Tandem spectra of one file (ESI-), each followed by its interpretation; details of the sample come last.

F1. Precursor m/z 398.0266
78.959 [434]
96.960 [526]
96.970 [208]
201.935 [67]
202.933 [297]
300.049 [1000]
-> Likely inorganic or metal-containing ion.

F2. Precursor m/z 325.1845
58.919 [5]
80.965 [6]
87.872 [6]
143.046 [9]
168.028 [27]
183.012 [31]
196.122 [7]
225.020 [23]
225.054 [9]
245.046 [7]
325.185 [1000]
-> Best ion formula, uncertain: C18H29O3S-.

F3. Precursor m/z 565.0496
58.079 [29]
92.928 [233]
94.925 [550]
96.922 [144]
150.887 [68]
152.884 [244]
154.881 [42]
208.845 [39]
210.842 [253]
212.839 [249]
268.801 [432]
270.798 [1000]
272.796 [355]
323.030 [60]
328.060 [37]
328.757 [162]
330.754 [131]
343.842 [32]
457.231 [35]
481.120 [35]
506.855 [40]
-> Ion C15H23N2O17P2-, likely [M-H]- of C15H24N2O17P2; structure open. Much of the strong signal is not assigned to this ion.

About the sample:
Source: Homo sapiens
Mass spectrometer: Thermo Q Exactive Orbitrap
This injection: extract: butanol-methanol (1:1); strain: LNCaP AI; material: LNCaP AI cells; method: negative polarity, reversed-phase C18; chromatography: Reversed phase; Acquity CSH C18 (100 x 2.1mm, 1.7um)
Project: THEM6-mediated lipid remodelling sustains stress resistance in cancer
